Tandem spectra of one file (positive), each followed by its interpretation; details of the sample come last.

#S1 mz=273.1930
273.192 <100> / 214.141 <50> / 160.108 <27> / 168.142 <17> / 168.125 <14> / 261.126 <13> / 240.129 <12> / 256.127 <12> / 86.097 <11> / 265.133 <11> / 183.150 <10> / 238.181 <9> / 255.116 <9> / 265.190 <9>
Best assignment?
Composition C12H25N4O3+; not identified further. This scan alone may not settle the call. Observed at 2.4 min.

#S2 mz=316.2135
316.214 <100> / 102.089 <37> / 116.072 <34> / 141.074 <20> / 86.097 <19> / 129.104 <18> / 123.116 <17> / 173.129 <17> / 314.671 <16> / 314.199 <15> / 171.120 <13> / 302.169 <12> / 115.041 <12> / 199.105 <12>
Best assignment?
Best ion formula, uncertain: C16H30NO5+. This scan alone may not settle the call. Observed at 2.4 min.

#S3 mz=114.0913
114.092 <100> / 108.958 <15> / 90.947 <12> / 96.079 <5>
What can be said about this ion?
Likely formula C6H11NO ([M+H]+, ion C6H12NO+). Observed at 2.4 min.

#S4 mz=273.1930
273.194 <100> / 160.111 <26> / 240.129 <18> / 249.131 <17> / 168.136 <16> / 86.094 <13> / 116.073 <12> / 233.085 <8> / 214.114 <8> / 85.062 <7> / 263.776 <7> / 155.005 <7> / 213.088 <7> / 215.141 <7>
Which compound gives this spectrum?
Composition C12H25N4O3+; not identified further. This scan alone may not settle the call. Observed at 2.4 min.

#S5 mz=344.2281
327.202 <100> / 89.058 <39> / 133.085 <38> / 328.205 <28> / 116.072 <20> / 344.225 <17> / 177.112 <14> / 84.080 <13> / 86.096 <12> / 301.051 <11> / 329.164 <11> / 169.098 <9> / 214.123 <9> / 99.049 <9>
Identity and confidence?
[M+NH4]+ of C14H30O8; best candidate, uncertain: heptaethylene glycol, OCCOCCOCCOCCOCCOCCOCCO. This scan alone may not settle the call. Confidence 0.54. Observed at 2.4 min.
Peak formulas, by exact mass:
344.225: C14H34NO8+ precursor
327.202: C14H31O8+
177.112: C8H17O4+
133.085: C6H13O3+
89.058: C4H9O2+
Candidates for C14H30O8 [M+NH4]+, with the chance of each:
heptaethylene glycol, OCCOCCOCCOCCOCCOCCOCCO, p=0.54
other, p=0.46

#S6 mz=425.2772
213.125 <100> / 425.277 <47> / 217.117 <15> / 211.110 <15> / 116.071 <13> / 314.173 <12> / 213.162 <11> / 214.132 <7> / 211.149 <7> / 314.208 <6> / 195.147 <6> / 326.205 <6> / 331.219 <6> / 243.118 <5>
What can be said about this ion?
Best ion formula, uncertain: C21H37N4O5+. This scan alone may not settle the call. Confidence 0.64. Observed at 2.4 min.
Peak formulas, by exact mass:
425.277: C21H37N4O5+ precursor
331.219: C16H31N2O5+
326.205: C16H28N3O4+
217.117: C9H17N2O4+
214.132: C13H16N3+
211.149: C16H19+
116.071: C5H10NO2+

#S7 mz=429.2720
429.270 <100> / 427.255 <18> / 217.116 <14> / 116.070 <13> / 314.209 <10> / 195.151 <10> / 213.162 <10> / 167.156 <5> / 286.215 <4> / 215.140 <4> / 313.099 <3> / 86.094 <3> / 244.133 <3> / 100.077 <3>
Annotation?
Likely formula C20H36N4O6 ([M+H]+, ion C20H37N4O6+). This scan alone may not settle the call. Confidence 0.79. Observed at 2.4 min.
Peak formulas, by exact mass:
429.270: C20H37N4O6+ precursor
314.209: C15H28N3O4+
217.116: C9H17N2O4+
215.140: C10H19N2O3+
213.162: C16H21+
116.070: C5H10NO2+
100.077: C5H10NO+

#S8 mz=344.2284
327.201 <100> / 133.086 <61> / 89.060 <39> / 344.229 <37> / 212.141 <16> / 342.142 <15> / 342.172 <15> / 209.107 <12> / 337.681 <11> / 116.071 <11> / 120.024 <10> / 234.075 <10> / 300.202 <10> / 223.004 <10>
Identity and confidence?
[M+NH4]+ of C14H30O8; best candidate, uncertain: heptaethylene glycol, OCCOCCOCCOCCOCCOCCOCCO. This scan alone may not settle the call. Confidence 0.54. Observed at 2.4 min.
Peak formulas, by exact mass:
344.229: C14H34NO8+ precursor
327.201: C14H31O8+
133.086: C6H13O3+
89.060: C4H9O2+
Candidates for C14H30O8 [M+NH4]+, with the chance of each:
heptaethylene glycol, OCCOCCOCCOCCOCCOCCOCCO, p=0.54
other, p=0.46

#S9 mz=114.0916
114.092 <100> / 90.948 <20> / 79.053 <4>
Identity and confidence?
Best ion formula, uncertain: C6H12NO+. This scan alone may not settle the call. Observed at 2.4 min.

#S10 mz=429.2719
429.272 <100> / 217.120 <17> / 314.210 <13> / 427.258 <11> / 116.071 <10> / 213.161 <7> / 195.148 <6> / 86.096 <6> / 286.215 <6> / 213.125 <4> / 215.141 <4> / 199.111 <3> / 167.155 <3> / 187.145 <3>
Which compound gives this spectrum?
Likely formula C20H36N4O6 ([M+H]+, ion C20H37N4O6+). Confidence 0.81. Observed at 2.4 min.
Peak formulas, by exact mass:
429.272: C20H37N4O6+ precursor
286.215: C19H28NO+
213.161: C11H21N2O2+
199.111: C14H15O+
195.148: C11H19N2O+
187.145: C9H19N2O2+
167.155: C10H19N2+
116.071: C5H10NO2+
86.096: C5H12N+

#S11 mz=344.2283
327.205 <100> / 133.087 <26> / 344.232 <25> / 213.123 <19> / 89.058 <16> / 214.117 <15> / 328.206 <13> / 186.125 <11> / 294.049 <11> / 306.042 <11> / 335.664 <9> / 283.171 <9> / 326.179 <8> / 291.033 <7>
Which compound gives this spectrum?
Best ion formula, uncertain: C14H34NO8+. This scan alone may not settle the call. Observed at 2.4 min.

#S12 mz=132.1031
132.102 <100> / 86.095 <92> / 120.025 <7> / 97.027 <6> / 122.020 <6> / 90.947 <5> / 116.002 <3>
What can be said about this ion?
Likely formula C6H13NO2 ([M+H]+, ion C6H14NO2+). Likely class: Carboxylic acids and derivatives. Confidence 0.80. Observed at 2.4 min.
Peak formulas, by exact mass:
132.102: C6H14NO2+ precursor
86.095: C5H12N+
Candidates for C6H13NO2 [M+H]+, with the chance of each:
Isoleucine, CCC(C)C(N)C(=O)O, p=0.18
Leucine, CC(C)CC(N)C(=O)O, p=0.04
other, p=0.78

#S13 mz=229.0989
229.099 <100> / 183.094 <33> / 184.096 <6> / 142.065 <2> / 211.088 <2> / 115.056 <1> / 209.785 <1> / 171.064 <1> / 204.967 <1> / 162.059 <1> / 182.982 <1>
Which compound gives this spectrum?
Composition C13H13N2O2+; not identified further. This scan alone may not settle the call. Observed at 2.5 min.

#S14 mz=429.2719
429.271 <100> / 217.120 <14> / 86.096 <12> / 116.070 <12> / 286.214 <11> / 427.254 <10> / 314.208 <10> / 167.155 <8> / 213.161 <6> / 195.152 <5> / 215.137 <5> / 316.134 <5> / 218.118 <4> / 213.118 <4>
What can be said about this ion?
Likely formula C20H36N4O6 ([M+H]+, ion C20H37N4O6+). This scan alone may not settle the call. Confidence 0.79. Observed at 2.5 min.
Peak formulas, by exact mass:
429.271: C20H37N4O6+ precursor
314.208: C15H28N3O4+
218.118: C13H16NO2+
215.137: C10H19N2O3+
213.118: C5H17N4O5+
167.155: C10H19N2+
116.070: C5H10NO2+
86.096: C5H12N+

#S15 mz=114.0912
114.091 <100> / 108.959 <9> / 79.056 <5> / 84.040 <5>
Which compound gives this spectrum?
Best ion formula, uncertain: C6H12NO+. Observed at 2.5 min.

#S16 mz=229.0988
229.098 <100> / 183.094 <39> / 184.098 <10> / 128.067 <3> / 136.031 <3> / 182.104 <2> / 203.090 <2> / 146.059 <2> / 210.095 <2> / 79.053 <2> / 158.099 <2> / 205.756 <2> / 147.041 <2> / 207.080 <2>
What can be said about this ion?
Composition C13H13N2O2+; not identified further. This scan alone may not settle the call. Observed at 2.5 min.

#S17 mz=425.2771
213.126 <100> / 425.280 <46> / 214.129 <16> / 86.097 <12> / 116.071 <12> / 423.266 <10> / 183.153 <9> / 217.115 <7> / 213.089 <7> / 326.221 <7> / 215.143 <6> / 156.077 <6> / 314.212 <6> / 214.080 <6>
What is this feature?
Fragments with one fitting formula: 116.071 C5H10NO2+, 86.097 C5H12N+. No confident formula. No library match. Observed at 2.5 min.

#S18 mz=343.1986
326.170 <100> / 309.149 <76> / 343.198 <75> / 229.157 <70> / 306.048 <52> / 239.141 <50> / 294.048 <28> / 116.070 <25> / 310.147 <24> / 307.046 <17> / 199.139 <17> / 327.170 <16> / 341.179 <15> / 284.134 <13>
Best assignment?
Composition C15H27N4O5+; not identified further. This scan alone may not settle the call. Observed at 2.5 min.

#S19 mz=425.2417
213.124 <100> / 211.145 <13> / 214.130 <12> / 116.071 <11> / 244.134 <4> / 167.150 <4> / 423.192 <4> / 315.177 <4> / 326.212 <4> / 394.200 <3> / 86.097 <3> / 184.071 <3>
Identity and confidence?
Best ion formula, uncertain: C20H33N4O6+. Confidence 0.58. Observed at 2.5 min.
Peak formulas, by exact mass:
244.134: C15H18NO2+
213.124: C10H17N2O3+
211.145: C11H19N2O2+
116.071: C5H10NO2+

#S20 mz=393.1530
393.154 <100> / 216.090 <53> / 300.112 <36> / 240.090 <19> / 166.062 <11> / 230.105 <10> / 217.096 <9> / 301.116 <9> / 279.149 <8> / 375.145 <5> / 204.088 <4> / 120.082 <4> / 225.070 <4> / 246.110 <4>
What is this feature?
[M+H]+ of C16H20N6O6; best candidate, uncertain: COC(=O)NC(C(=O)OC)C(O)Cc1c(C)nc2n(C)c3nc[nH]c3c(=O)n12. This scan alone may not settle the call. Confidence 0.61. Observed at 2.5 min.
Peak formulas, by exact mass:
393.154: C16H21N6O6+ precursor
300.112: C14H14N5O3+
120.082: C8H10N+
Candidates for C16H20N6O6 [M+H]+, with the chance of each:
COC(=O)NC(C(=O)OC)C(O)Cc1c(C)nc2n(C)c3nc[nH]c3c(=O)n12, p=0.61
other, p=0.39

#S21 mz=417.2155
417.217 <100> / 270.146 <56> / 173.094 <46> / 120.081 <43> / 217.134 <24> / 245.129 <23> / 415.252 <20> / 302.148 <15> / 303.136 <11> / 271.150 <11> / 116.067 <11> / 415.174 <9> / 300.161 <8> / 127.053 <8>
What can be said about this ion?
Best ion formula, uncertain: C21H29N4O5+. Confidence 0.58. Observed at 2.5 min.
Peak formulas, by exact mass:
417.217: C21H29N4O5+ precursor
302.148: C16H20N3O3+
300.161: C18H22NO3+
245.129: C14H17N2O2+
217.134: C13H17N2O+
127.053: C10H7+
120.081: C8H10N+
Candidates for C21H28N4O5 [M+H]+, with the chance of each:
NC(Cc1ccccc1)C(=O)N1CCCC1C(=O)NCC(=O)N1CCCC1C(=O)O, p=0.21
O=C(O)CNC(=O)C1CCCN1C(=O)C(Cc1ccccc1)NC(=O)C1CCCN1, p=0.14
NC(Cc1ccccc1)C(=O)N1CCCC1C(=O)N1CCCC1C(=O)NCC(=O)O (in silico), p=0.03
other, p=0.62

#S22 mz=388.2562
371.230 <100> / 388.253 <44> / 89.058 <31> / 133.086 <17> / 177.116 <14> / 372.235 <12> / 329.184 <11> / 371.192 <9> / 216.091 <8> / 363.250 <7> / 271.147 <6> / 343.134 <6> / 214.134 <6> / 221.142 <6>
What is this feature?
[M+NH4]+ of C16H34O9; best candidate, uncertain: Octaethylene glycol, OCCOCCOCCOCCOCCOCCOCCOCCO. This scan alone may not settle the call. Confidence 0.53. Observed at 2.6 min.
Peak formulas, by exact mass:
388.253: C16H38NO9+ precursor
371.230: C16H35O9+
133.086: C6H13O3+
89.058: C4H9O2+
Candidates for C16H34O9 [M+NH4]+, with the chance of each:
Octaethylene glycol, OCCOCCOCCOCCOCCOCCOCCOCCO, p=0.53
other, p=0.47

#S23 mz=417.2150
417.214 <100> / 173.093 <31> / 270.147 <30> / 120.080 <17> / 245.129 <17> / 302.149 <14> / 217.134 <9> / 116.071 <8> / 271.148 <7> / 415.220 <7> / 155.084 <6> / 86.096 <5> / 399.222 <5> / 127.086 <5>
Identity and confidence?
[M+H]+ of C21H28N4O5; probably NC(Cc1ccccc1)C(=O)N1CCCC1C(=O)NCC(=O)N1CCCC1C(=O)O or a near isomer. Likely class: Polypeptides. Confidence 0.71. Observed at 2.6 min.
Peak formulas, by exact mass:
417.214: C21H29N4O5+ precursor
302.149: C16H20N3O3+
245.129: C14H17N2O2+
217.134: C13H17N2O+
173.093: C7H13N2O3+
155.084: C12H11+
127.086: C6H11N2O+
120.080: C8H10N+
116.071: C5H10NO2+
86.096: C5H12N+
Candidates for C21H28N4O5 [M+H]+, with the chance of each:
NC(Cc1ccccc1)C(=O)N1CCCC1C(=O)NCC(=O)N1CCCC1C(=O)O, p=0.71
other, p=0.29

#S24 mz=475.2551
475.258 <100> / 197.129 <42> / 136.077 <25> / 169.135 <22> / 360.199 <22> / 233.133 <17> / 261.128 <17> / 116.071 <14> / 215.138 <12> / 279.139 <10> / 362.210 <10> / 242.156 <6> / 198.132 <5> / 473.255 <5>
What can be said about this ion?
Likely formula C24H34N4O6 ([M+H]+, ion C24H35N4O6+). This scan alone may not settle the call. Confidence 0.91. Observed at 2.6 min.
Peak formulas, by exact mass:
279.139: C19H19O2+
261.128: C19H17O+
242.156: C16H20NO+
233.133: C18H17+
215.138: C10H19N2O3+
197.129: C10H17N2O2+
169.135: C9H17N2O+
136.077: C8H10NO+
116.071: C5H10NO2+
Candidates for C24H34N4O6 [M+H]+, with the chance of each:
CC(C)C(N)C(=O)N1CCCC1C(=O)NC(Cc1ccc(O)cc1)C(=O)N1CCCC1C(=O)O (in silico), p=0.07
CC(C)C(NC(=O)C1CCCN1C(=O)C(N)Cc1ccc(O)cc1)C(=O)N1CCCC1C(=O)O (in silico), p=0.03
CC(C)C(NC(=O)C1CCCN1)C(=O)NC(Cc1ccc(O)cc1)C(=O)N1CCCC1C(=O)O (in silico), p=0.03
other, p=0.87

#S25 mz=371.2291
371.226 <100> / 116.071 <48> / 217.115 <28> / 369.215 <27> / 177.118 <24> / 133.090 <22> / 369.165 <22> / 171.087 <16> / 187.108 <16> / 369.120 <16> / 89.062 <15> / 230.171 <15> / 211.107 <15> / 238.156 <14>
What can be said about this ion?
Best ion formula, uncertain: C17H31N4O5+. This ion alone may not settle the call. Observed at 2.6 min.

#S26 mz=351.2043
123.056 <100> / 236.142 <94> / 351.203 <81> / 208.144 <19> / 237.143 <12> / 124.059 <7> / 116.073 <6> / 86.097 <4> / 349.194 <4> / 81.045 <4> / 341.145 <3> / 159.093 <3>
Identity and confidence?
Likely formula C17H26N4O4 ([M+H]+, ion C17H27N4O4+). Confidence 0.76. Observed at 2.6 min.
Peak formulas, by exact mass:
351.203: C17H27N4O4+ precursor
208.144: C11H18N3O+
123.056: C6H7N2O+
86.097: C5H12N+

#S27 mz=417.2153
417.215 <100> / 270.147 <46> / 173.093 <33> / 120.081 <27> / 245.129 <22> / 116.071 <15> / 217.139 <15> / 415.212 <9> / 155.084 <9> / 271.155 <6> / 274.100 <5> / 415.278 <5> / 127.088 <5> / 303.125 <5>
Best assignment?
Tentatively NC(Cc1ccccc1)C(=O)N1CCCC1C(=O)NCC(=O)N1CCCC1C(=O)O or a related isomer (C21H28N4O5, [M+H]+). Confidence 0.70. Observed at 2.6 min.
Peak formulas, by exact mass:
417.215: C21H29N4O5+ precursor
271.155: C15H19N4O+
245.129: C14H17N2O2+
173.093: C7H13N2O3+
155.084: C12H11+
127.088: C6H11N2O+
120.081: C8H10N+
116.071: C5H10NO2+
Candidates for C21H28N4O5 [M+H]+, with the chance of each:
NC(Cc1ccccc1)C(=O)N1CCCC1C(=O)NCC(=O)N1CCCC1C(=O)O, p=0.70
other, p=0.30

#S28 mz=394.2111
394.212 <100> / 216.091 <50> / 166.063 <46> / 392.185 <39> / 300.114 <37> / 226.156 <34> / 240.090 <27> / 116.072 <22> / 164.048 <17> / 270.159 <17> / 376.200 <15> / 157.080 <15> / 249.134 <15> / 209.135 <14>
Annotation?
Best ion formula, uncertain: C18H28N5O5+. This scan alone may not settle the call. Confidence 0.63. Observed at 2.6 min.
Peak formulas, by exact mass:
394.212: C18H28N5O5+ precursor
376.200: C18H26N5O4+
270.159: C16H20N3O+
249.134: C12H17N4O2+
226.156: C11H20N3O2+
166.063: C12H8N+
116.072: C5H10NO2+

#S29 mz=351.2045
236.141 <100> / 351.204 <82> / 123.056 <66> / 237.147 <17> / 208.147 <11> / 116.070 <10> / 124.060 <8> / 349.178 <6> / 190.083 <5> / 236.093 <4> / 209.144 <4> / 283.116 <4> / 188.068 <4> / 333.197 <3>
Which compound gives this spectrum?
Best ion formula, uncertain: C17H27N4O4+. Confidence 0.54. Observed at 2.6 min.
Peak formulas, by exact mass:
351.204: C17H27N4O4+ precursor
236.093: C12H14NO4+
190.083: C6H12N3O4+
123.056: C6H7N2O+
116.070: C5H10NO2+

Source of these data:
Sample origin: Mus musculus
Acquired on: maXis
Preparation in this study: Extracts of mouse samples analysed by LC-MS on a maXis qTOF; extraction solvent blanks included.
Model: MUP-uPA
Title: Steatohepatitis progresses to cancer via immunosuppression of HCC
Tags: HCC, NAFLD, NASH
Accession: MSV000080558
